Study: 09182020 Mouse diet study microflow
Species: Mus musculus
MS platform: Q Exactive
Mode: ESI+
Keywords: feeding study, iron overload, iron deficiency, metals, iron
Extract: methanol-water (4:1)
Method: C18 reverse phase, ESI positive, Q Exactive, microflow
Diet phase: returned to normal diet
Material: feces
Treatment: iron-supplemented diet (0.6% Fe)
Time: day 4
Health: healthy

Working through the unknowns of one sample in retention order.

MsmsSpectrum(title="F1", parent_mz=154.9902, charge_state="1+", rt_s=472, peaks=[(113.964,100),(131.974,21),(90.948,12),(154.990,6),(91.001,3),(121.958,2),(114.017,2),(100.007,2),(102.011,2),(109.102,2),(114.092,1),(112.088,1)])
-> Reads as iron adduct ion (FeC4H7N2O+).

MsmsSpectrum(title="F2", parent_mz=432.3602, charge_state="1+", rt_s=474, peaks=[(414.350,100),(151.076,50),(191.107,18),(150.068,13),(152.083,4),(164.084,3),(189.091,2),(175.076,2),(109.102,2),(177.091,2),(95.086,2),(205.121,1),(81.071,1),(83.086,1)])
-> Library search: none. Ranked ion formulas (unconfirmed): C24H51NO3P+ 0.22. Neutral losses: H2O to 414.350.

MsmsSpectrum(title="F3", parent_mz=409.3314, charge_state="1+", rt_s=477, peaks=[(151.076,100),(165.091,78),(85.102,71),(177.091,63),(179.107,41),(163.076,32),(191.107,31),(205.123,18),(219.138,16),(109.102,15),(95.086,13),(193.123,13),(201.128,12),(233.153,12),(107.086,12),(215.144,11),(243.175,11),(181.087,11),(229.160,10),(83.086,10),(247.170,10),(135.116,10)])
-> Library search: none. Ranked ion formulas (unconfirmed): C25H45O4+ 0.89. Assuming C25H45O4+: fragments: 219.138 C14H19O2+, 215.144 C15H19O+, 205.123 C13H17O2+, 201.128 C14H17O+, 193.123 C12H17O2+, 191.107 C12H15O2+, 181.087 C10H13O3+, 179.107 C11H15O2+, 177.091 C11H13O2+, 165.091 C10H13O2+, 163.076 C10H11O2+, 151.076 C9H11O2+, 109.102 C8H13+, 107.086 C8H11+, 95.086 C7H11+, 85.102 C6H13+, 83.086 C6H11+.

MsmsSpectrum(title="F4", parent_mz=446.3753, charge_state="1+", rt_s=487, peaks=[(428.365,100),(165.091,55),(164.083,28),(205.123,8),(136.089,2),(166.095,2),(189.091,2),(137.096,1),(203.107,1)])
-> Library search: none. Ranked ion formulas (unconfirmed): C25H53NO3P+ 0.27; C27H48N3O2+ 0.17. Neutral losses: H2O to 428.365.

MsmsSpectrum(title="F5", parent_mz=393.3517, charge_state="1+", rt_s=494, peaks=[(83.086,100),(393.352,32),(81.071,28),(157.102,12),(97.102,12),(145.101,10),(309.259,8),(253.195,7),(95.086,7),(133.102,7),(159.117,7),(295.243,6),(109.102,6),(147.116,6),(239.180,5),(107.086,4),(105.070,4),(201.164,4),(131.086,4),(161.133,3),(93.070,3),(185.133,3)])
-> Tentative composition C29H45+.
Candidates, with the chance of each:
- 7alpha-Hydroxystigmasterol, CCC(C=CC(C)C1CCC2C3C(O)C=C4CC(O)CCC4(C)C3CCC12C)C(C)C as [M+H-2H2O]+, p=8%
- CCC(C=CC(C)C1CCC2C3C=CC4=CC=CCC4(C)C3CCC12C)C(C)C as [M+H]+, p=5%
- CCC(C=CC(C)C1CCC2C3CC=C4CC(O)CC(O)C4(C)C3CCC12C)C(C)C as [M+H-2H2O]+, p=5%
- other, p=82%
Annotated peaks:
- 81.071 C6H9+
- 83.086 C6H11+
- 95.086 C7H11+
- 97.102 C7H13+
- 105.070 C8H9+
- 107.086 C8H11+
- 109.102 C8H13+
- 133.102 C10H13+
- 145.101 C11H13+
- 147.116 C11H15+
- 157.102 C12H13+
- 159.117 C12H15+
- 239.180 C18H23+ (loss of C11H22)
- 295.243 C22H31+ (loss of C7H14)
- 309.259 C23H33+ (loss of C6H12)
- 393.352 C29H45+ (precursor)

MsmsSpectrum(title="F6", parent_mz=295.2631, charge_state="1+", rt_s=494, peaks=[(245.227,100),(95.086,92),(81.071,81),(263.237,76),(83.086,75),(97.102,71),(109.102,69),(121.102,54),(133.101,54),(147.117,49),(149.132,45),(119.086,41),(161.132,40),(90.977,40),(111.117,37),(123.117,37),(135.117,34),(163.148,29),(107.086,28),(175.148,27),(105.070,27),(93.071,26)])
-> A weak lead: FA 18:1;O methyl ester, C19H36O3, [M+H-H2O]+.
Annotated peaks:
- 81.071 C6H9+
- 83.086 C6H11+
- 93.071 C7H9+
- 95.086 C7H11+
- 97.102 C7H13+ (loss of C12H22O2)
- 105.070 C8H9+ (loss of C11H26O2)
- 107.086 C8H11+ (loss of C11H24O2)
- 109.102 C8H13+ (loss of C11H22O2)
- 111.117 C8H15+ (loss of C11H20O2)
- 119.086 C9H11+ (loss of C10H24O2)
- 123.117 C9H15+ (loss of C10H20O2)
- 133.101 C10H13+ (loss of C9H22O2)
- 147.117 C11H15+ (loss of C8H20O2)
- 149.132 C11H17+ (loss of C8H18O2)
- 161.132 C12H17+ (loss of C7H18O2)
- 163.148 C12H19+ (loss of C7H16O2)
- 245.227 C18H29+ (loss of CH6O2)
- 263.237 C18H31O+ (loss of CH4O)

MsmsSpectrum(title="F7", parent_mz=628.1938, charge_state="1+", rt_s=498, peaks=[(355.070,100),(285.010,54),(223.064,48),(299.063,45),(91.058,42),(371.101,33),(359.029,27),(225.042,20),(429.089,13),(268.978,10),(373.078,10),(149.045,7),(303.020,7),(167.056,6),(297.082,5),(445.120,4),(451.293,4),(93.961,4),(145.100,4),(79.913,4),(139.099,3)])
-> Likely siloxane background ion.

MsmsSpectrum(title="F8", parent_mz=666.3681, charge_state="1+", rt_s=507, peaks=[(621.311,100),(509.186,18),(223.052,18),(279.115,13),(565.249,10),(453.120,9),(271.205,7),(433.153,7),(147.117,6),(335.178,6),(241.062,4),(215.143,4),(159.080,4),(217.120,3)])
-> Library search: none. No formula scored well. Neutral losses: C2H7N to 621.311. By mass alone: 147.117 C11H15+.

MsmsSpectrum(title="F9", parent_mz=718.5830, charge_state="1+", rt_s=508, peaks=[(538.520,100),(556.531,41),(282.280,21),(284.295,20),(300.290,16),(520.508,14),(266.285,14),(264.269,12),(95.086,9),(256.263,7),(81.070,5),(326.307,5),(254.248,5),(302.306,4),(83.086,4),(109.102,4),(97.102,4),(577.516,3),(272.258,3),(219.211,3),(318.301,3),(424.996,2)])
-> A weak lead: HexCer 34:0;O3, C40H79NO9, [M+H]+.
Annotated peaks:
- 81.070 C6H9+
- 83.086 C6H11+
- 95.086 C7H11+
- 254.248 C16H32NO+
- 264.269 C18H34N+
- 266.285 C18H36N+
- 282.280 C18H36NO+
- 284.295 C18H38NO+
- 300.290 C18H38NO2+
- 302.306 C18H40NO2+
- 326.307 C20H40NO2+
- 538.520 C34H68NO3+ (loss of C6H12O6)
- 556.531 C34H70NO4+ (loss of C6H10O5)

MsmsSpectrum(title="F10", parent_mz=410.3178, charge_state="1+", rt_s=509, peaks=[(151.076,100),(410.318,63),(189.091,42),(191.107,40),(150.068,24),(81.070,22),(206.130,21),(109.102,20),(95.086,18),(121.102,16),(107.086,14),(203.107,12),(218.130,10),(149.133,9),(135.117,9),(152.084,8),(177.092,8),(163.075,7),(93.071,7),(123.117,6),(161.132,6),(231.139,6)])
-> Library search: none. No formula scored well. By mass alone: 149.133 C11H17+, 123.117 C9H15+, 109.102 C8H13+, 81.070 C6H9+.

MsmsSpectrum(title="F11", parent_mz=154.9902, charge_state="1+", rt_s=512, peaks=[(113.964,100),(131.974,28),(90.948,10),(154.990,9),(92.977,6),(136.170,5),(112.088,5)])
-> Reads as iron adduct ion (FeC4H7N2O+).

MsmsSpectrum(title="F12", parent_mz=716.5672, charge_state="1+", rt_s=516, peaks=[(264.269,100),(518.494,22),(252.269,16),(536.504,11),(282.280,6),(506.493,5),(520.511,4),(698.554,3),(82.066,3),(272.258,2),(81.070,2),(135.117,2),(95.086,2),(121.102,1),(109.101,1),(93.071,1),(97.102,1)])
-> Likely the lipid HexCer 34:1;O3 (C40H77NO9, [M+H]+).
Annotated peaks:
- 252.269 C17H34N+
- 264.269 C18H34N+
- 282.280 C18H36NO+
- 506.493 C33H64NO2+
- 518.494 C34H64NO2+ (loss of C6H14O7)
- 536.504 C34H66NO3+ (loss of C6H12O6)

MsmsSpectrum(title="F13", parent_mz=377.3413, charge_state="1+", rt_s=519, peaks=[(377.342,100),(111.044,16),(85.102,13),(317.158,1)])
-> C25H45O2+; most likely C25H44O2 as [M+H]+. No structure assigned.
Candidates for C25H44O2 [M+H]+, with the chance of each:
- 4-nonadecoxyphenol, CCCCCCCCCCCCCCCCCCCOc1ccc(O)cc1, p=33%
- 5-Nonadecylresorcinol, CCCCCCCCCCCCCCCCCCCc1cc(O)cc(O)c1, p=13%
- 3-nonadecoxyphenol, CCCCCCCCCCCCCCCCCCCOc1cccc(O)c1, p=8%
- 3-(5-pentyltetradecoxy)phenol, CCCCCCCCCC(CCCCC)CCCCOc1cccc(O)c1, p=4%
- 1-decoxy-4-nonoxybenzene, CCCCCCCCCCOc1ccc(OCCCCCCCCC)cc1, p=3%
- other, p=39%
Annotated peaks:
- 85.102 C6H13+
- 111.044 C6H7O2+
- 377.342 C25H45O2+ (precursor)

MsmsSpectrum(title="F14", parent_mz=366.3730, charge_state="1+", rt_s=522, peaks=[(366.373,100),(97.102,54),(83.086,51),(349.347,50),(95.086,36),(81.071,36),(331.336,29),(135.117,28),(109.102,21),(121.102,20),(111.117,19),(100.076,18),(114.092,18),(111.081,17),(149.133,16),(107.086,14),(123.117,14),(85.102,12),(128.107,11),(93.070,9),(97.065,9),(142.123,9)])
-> C24H48NO+; most likely C24H47NO as [M+H]+. No structure assigned. Class: Fatty Acyls.
Annotated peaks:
- 81.071 C6H9+
- 83.086 C6H11+
- 85.102 C6H13+
- 93.070 C7H9+
- 95.086 C7H11+
- 97.065 C6H9O+
- 97.102 C7H13+
- 100.076 C5H10NO+
- 107.086 C8H11+
- 109.102 C8H13+
- 111.081 C7H11O+
- 111.117 C8H15+
- 114.092 C6H12NO+
- 123.117 C9H15+
- 128.107 C7H14NO+
- 142.123 C8H16NO+
- 149.133 C11H17+
- 331.336 C24H43+ (loss of H2O + NH3)
- 349.347 C24H45O+ (loss of NH3)
- 366.373 C24H48NO+ (precursor)

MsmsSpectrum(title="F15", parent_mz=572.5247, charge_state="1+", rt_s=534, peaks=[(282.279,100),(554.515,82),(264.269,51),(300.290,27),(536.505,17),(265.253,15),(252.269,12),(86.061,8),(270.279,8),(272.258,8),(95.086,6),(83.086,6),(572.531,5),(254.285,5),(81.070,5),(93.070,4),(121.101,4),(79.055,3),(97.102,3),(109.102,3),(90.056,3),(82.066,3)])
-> A weak lead: Cer 34:0;O4, C34H69NO5, [M+H]+.
Annotated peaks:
- 81.070 C6H9+
- 83.086 C6H11+
- 86.061 C4H8NO+
- 93.070 C7H9+
- 95.086 C7H11+
- 252.269 C17H34N+
- 254.285 C17H36N+
- 264.269 C18H34N+
- 265.253 C18H33O+
- 270.279 C17H36NO+
- 282.279 C18H36NO+
- 300.290 C18H38NO2+
- 536.505 C34H66NO3+ (loss of 2 H2O)
- 554.515 C34H68NO4+ (loss of H2O)
- 572.531 C34H70NO5+ (precursor)
